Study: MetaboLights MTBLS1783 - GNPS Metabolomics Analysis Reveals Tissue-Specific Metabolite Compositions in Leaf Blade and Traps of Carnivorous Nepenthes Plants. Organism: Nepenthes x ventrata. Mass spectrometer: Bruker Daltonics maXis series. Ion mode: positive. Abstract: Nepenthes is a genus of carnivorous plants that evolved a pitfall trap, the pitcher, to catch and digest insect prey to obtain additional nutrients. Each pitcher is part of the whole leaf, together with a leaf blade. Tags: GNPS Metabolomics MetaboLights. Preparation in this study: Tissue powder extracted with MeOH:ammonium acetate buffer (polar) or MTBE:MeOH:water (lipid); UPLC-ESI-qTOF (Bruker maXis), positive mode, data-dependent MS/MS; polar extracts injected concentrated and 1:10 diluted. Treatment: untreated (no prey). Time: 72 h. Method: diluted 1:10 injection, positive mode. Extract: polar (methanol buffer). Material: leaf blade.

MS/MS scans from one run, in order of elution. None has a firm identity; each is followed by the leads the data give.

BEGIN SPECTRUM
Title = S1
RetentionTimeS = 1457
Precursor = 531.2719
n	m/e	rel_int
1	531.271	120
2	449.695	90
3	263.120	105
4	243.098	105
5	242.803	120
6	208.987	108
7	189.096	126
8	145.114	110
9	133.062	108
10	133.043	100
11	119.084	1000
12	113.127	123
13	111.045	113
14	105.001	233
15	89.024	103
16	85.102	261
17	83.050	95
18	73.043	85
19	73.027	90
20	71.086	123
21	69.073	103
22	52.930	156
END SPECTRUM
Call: Small ions: 111.045 C6H7O2+, 85.102 C6H13+, 83.050 C5H7O+, 71.086 C5H11+.

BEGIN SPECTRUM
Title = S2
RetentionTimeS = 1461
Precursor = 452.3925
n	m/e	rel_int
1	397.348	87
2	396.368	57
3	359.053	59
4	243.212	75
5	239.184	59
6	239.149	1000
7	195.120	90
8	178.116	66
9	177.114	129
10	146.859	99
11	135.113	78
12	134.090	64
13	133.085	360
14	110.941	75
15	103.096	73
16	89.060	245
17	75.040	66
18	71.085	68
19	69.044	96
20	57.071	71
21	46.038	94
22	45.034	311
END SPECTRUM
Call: Small ions: 89.060 C4H9O2+, 71.085 C5H11+, 69.044 C3H5N2+, 45.034 C2H5O+. Commonly read as 89.060 (polyethylene glycol unit), though other structures fit.

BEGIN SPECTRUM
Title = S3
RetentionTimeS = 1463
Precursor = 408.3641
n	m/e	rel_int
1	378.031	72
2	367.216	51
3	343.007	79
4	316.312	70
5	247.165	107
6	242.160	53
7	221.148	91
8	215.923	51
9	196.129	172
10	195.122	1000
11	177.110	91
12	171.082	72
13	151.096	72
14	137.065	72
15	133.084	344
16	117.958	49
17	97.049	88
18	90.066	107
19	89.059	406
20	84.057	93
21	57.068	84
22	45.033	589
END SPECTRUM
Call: Small ions: 89.059 C4H9O2+, 57.068 C4H9+, 45.033 C2H5O+. Commonly read as 89.059 (polyethylene glycol unit), though other structures fit.

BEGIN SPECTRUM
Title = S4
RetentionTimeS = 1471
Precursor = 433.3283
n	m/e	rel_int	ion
1	433.333	119	precursor
2	387.321	104
3	331.221	72
4	253.193	72
5	249.184	75	C16H25O2+
6	193.089	155
7	189.092	70	C12H13O2+
8	179.064	98
9	167.108	66
10	154.061	123
11	153.055	1000	C8H9O3+
12	151.083	72
13	151.036	69
14	133.089	80
15	125.133	181	C9H17+
16	97.098	82
17	95.086	119	C7H11+
18	94.992	72
19	89.061	85
20	83.085	79	C6H11+
21	71.084	250	C5H11+
22	59.042	82
END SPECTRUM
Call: Tentative composition C27H45O4+.

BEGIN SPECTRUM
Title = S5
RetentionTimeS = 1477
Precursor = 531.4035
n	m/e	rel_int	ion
1	531.406	222	precursor
2	346.217	45
3	345.210	215	C18H33O4S+
4	291.199	164	C15H31O3S+
5	273.184	79	C18H25O2+
6	263.108	42
7	177.055	103
8	169.194	74	C12H25+
9	169.073	42
10	123.011	175	C3H7O3S+
11	105.021	60
12	105.001	1000	C3H5O2S+
13	97.102	65	C7H13+
14	90.062	56
15	85.101	76	C6H13+
16	79.002	54	CH3O4+
17	77.007	93
18	73.028	297	C3H5O2+
19	72.087	48
20	71.085	241	C5H11+
21	69.068	49
22	57.070	311	C4H9+
END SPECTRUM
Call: [M+H]+ of C30H58O5S; probably CCCCCCCCCCCCOC(=O)CCSCCC(=O)OCCCCCCC(O)CCCCC or a near isomer.
Ranked candidates for C30H58O5S [M+H]+: Didodecyl 3,3'-sulphinylbispropionate, CCCCCCCCCCCCOC(=O)CC[S+]([O-])CCC(=O)OCCCCCCCCCCCC (0.30) | CCCCCCCCCCCCOC(=O)CCSCCC(=O)OCCCCCCC(O)CCCCC (0.05) | CCCCCCCCCCCCOC(=O)CCSCC(O)C(=O)OCCCCCCCCCCCC (0.04) | CC(C)CCCCCCCCCOC(=O)CC[S+]([O-])CCC(=O)OCCCCCCCCCC(C)C (in silico) (0.03) | CCCCCCCCCCCCOC(=O)CCSCCC(=O)OCCCCCCCCCCCCO (in silico) (0.03) | none of these (0.55)

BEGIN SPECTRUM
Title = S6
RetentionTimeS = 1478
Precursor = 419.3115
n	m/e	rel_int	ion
1	375.017	90
2	276.155	63
3	241.006	37
4	179.013	66
5	152.899	46
6	152.078	72
7	150.026	150
8	149.023	1000	C8H5O3+
9	128.054	63
10	127.147	32
11	114.107	60
12	85.100	57	C6H13+
13	80.913	64
14	72.090	80
15	71.087	217	C5H11+
16	57.071	55	C4H9+
17	45.051	67
END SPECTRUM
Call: Tentative composition C26H43O4+.

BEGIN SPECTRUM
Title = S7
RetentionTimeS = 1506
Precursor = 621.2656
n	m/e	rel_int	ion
1	621.271	1000	precursor
2	594.283	72
3	593.274	214	C32H42NaO9+ loss of CO
4	592.078	67
5	563.266	93	C33H39O8+ loss of H3NaO2
6	562.254	207
7	561.253	509
8	559.647	72
9	534.258	88
10	533.250	320
11	507.224	59	C26H35O10+
12	501.213	71	C27H33O9+
13	475.216	143
14	474.206	62
15	473.193	74	C27H30NaO6+
16	447.215	122
17	447.198	94
18	446.208	83
19	445.201	75
20	339.986	54
21	127.110	58
22	73.036	54
END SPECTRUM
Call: Tentative composition C33H42NaO10+. This scan alone may not settle the call.

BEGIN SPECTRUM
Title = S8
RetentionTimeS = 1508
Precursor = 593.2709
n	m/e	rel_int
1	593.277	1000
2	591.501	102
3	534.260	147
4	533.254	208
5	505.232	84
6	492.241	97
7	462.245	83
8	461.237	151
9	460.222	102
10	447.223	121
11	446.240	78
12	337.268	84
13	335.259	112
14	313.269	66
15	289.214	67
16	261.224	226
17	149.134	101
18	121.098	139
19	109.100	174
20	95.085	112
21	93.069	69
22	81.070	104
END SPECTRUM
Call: Mass differences fit C2H4O2 to 533.254. Small ions: 95.085 C7H11+, 81.070 C6H9+.

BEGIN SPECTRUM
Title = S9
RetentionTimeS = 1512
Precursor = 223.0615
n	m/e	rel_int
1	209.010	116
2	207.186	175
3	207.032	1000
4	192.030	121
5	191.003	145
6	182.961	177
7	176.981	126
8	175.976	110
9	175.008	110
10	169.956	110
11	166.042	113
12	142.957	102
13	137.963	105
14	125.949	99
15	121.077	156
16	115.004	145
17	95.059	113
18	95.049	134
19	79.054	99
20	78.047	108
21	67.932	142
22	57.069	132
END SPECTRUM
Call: Small ions: 79.054 C6H7+, 57.069 C4H9+.

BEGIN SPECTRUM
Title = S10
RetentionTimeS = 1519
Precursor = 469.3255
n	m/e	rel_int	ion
1	469.330	1000	precursor
2	408.238	21
3	385.250	20
4	355.812	20
5	347.032	20
6	326.137	24
7	276.119	21
8	228.978	21
9	188.041	68
10	187.153	30
11	187.036	958	C9H8NaO3+
12	170.996	20
13	170.009	22
14	157.146	23
15	135.090	29
16	119.042	24
17	108.086	28
18	81.070	24
END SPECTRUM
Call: Tentative composition C28H46NaO4+. This ion alone may not settle the call.

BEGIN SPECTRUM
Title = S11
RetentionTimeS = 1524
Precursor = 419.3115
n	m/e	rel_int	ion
1	394.193	75
2	369.326	96
3	344.780	54
4	308.020	56
5	299.163	54
6	275.169	101
7	238.221	89
8	237.188	136
9	235.205	115	C16H27O+
10	179.107	77	C11H15O2+
11	150.022	106
12	149.022	1000	C8H5O3+
13	137.023	92	C7H5O3+
14	109.099	49
15	109.065	99	C7H9O+
16	85.101	85	C6H13+
17	72.089	82
18	71.085	357	C5H11+
19	57.069	235	C4H9+
20	47.075	73
END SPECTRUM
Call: Likely formula C26H42O4 ([M+H]+, ion C26H43O4+).
Ranked candidates for C26H42O4 [M+H]+: Diisononyl phthalate, CC(C)CCCCCCOC(=O)c1ccccc1C(=O)OCCCCCCC(C)C (0.30) | Bis(3,5,5-trimethylhexyl) phthalate, CC(CCOC(=O)c1ccccc1C(=O)OCCC(C)CC(C)(C)C)CC(C)(C)C (0.05) | bis(2,4-dimethylheptyl) benzene-1,2-dicarboxylate, CCCC(C)CC(C)COC(=O)c1ccccc1C(=O)OCC(C)CC(C)CCC (0.03) | none of these (0.62)

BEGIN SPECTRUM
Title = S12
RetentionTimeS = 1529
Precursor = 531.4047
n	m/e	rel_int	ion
1	531.411	143	precursor
2	515.414	104
3	346.160	113
4	345.207	228	C18H33O4S+
5	291.195	91	C18H27O3+
6	250.179	159
7	245.025	91
8	187.006	66
9	178.022	69
10	177.016	121
11	173.079	93
12	159.011	69	C6H7O3S+
13	132.958	91	C3HO4S+
14	123.010	335	C3H7O3S+
15	119.017	132	C4H7O2S+
16	106.999	102
17	105.001	1000	C3H5O2S+
18	89.071	113
19	83.085	143	C6H11+
20	78.008	129
21	71.085	236	C5H11+
22	57.070	242	C4H9+
END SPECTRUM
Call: Likely formula C30H58O5S ([M+H]+, ion C30H59O5S+).
Ranked candidates for C30H58O5S [M+H]+: CCCCCCCCCCCCOC(=O)CCSCC(O)C(=O)OCCCCCCCCCCCC (0.30) | Didodecyl 3,3'-sulphinylbispropionate, CCCCCCCCCCCCOC(=O)CC[S+]([O-])CCC(=O)OCCCCCCCCCCCC (0.25) | none of these (0.45)

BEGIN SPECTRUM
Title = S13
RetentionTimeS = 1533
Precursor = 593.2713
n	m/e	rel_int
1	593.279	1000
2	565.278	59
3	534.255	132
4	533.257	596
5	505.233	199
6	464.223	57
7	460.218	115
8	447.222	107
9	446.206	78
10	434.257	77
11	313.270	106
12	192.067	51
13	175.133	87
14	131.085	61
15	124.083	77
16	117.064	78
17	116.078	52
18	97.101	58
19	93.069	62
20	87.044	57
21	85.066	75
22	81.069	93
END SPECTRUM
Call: Small ions: 131.085 C10H11+, 97.101 C7H13+, 87.044 C4H7O2+, 85.066 C5H9O+.

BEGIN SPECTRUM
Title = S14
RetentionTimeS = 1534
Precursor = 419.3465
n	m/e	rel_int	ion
1	419.351	61	precursor
2	209.032	61
3	191.105	189	C12H15O2+
4	178.095	126
5	177.091	460	C11H13O2+
6	167.032	54
7	163.076	69	C10H11O2+
8	161.057	50
9	149.094	57
10	149.023	416
11	139.076	47	C8H11O2+
12	137.059	1000	C8H9O2+
13	127.148	68	C9H19+
14	125.134	90
15	111.115	46
16	111.079	43	C7H11O+
17	109.079	68
18	96.089	46
19	95.048	56	C6H7O+
20	85.101	194	C6H13+
21	71.085	249	C5H11+
22	57.069	269	C4H9+
END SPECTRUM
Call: Likely formula C27H46O3 ([M+H]+, ion C27H47O3+).
Ranked candidates for C27H46O3 [M+H]+: Cc1cc(O)cc2c1OC(C)(CCCC(C)CCCC(C)CCCC(C)CO)CC2 (0.10) | none of these (0.90)

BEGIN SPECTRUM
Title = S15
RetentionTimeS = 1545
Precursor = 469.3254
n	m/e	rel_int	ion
1	469.331	452	precursor
2	453.388	25
3	310.803	30
4	289.248	33
5	288.254	21
6	283.215	22
7	283.172	33
8	270.269	22
9	270.241	71
10	259.158	27
11	237.977	25
12	226.215	31
13	209.974	26
14	205.050	47
15	188.038	94
16	187.036	1000	C9H8NaO3+
17	121.055	25
18	110.103	22
19	106.083	43
20	95.098	25
21	88.077	29
22	45.033	47	C2H5O+
END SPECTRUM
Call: Tentative composition C28H46NaO4+. This ion alone may not settle the call.

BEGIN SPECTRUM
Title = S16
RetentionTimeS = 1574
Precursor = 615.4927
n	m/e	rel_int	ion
1	615.501	1000	precursor
2	477.360	72	C29H49O5+
3	337.273	167	C21H37O3+
4	189.167	127
5	173.132	92	C13H17+
6	163.149	113	C12H19+
7	161.132	89	C12H17+
8	149.129	111
9	137.136	103
10	135.116	108	C10H15+
11	133.101	92	C10H13+
12	127.072	80
13	123.116	110	C9H15+
14	121.101	234	C9H13+
15	113.095	83	C7H13O+
16	109.100	239	C8H13+
17	107.086	301	C8H11+
18	105.069	93	C8H9+
19	95.085	378	C7H11+
20	93.068	229	C7H9+
21	81.069	275	C6H9+
22	79.055	82	C6H7+
END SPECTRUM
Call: Tentative composition C39H67O5+.

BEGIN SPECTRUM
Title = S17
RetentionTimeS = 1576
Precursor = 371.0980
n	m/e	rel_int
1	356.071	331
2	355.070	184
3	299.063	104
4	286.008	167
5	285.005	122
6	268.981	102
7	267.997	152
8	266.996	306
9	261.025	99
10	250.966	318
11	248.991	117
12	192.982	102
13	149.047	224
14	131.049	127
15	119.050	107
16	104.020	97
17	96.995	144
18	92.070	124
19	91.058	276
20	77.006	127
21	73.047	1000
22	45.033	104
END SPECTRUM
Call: Small ions: 92.070 C3H10NO2+, 45.033 C2H5O+.

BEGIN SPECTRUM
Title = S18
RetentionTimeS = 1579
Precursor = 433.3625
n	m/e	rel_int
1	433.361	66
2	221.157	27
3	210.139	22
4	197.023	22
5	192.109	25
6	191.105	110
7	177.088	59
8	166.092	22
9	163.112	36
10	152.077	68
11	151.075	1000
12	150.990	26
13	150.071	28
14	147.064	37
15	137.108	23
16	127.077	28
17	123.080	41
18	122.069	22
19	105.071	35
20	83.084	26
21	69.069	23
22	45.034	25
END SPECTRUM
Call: Candidate ion formulas, none certain: C23H49N2O5+ 0.14.

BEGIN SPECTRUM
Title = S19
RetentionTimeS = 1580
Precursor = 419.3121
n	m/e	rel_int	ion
1	333.338	41
2	217.126	36
3	197.858	34
4	167.033	73	C8H7O4+
5	151.026	42
6	150.067	31
7	149.051	37
8	149.024	1000	C8H5O3+
9	148.990	34
10	139.037	31
11	127.148	261	C9H19+
12	127.107	35
13	121.027	43	C7H5O2+
14	116.946	34
15	86.110	72
16	85.101	579	C6H13+
17	83.087	38
18	72.089	87
19	71.085	823	C5H11+
20	57.070	556	C4H9+
21	56.055	40
22	45.035	62
END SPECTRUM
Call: Likely formula C26H42O4 ([M+H]+, ion C26H43O4+). Class: Benzene and substituted derivatives.
Ranked candidates for C26H42O4 [M+H]+: Diisononyl phthalate, CC(C)CCCCCCOC(=O)c1ccccc1C(=O)OCCCCCCC(C)C (0.30) | Bis(3,5,5-trimethylhexyl) phthalate, CC(CCOC(=O)c1ccccc1C(=O)OCCC(C)CC(C)(C)C)CC(C)(C)C (0.05) | bis(2,4-dimethylheptyl) benzene-1,2-dicarboxylate, CCCC(C)CC(C)COC(=O)c1ccccc1C(=O)OCC(C)CC(C)CCC (0.03) | none of these (0.62)

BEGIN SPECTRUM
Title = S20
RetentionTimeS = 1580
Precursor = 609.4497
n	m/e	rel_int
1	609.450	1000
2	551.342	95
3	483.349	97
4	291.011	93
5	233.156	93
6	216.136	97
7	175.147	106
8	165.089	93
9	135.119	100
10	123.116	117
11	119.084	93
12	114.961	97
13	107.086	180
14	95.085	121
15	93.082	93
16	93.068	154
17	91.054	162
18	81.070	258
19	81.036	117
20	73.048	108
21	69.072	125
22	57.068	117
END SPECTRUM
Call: Small ions: 123.116 C9H15+, 107.086 C8H11+, 91.054 C7H7+, 81.070 C6H9+. Commonly read as 91.054 (benzyl or tropylium), though other structures fit.

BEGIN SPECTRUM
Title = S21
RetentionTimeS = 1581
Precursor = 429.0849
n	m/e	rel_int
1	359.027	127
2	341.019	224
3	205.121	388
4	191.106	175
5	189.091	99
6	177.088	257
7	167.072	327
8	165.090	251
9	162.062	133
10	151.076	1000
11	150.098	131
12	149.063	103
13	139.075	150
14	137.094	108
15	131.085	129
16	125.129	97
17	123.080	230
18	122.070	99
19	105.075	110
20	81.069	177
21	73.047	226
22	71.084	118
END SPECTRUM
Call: Reads as siloxane background ion. This scan alone may not settle the call.

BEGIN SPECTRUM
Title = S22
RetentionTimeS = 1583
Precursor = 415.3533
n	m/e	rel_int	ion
1	415.354	202	precursor
2	206.126	56
3	205.122	360	C13H17O2+
4	192.110	167
5	191.106	1000	C12H15O2+
6	190.097	46
7	187.112	48	C13H15O+
8	178.094	66
9	177.091	533	C11H13O2+
10	176.082	68
11	175.109	49
12	165.089	108
13	163.109	76
14	162.067	39
15	159.080	38
16	152.077	70
17	151.075	363	C9H11O2+
18	149.095	56	C10H13O+
19	145.101	45	C11H13+
20	135.080	95	C9H11O+
21	93.069	39
22	57.069	51	C4H9+
END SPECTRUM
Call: Tentative composition C28H47O2+.
Ranked candidates for C28H46O2 [M+H]+: CC(=CCC1=CC(=O)C(C)=C(C)C1=O)CCCC(C)CCCC(C)CCCC(C)C (0.10) | CC(C)=CCCC(C)CCCC(C)CCCC1(C)CCc2cc(O)c(C)c(C)c2O1 (0.08) | none of these (0.82)
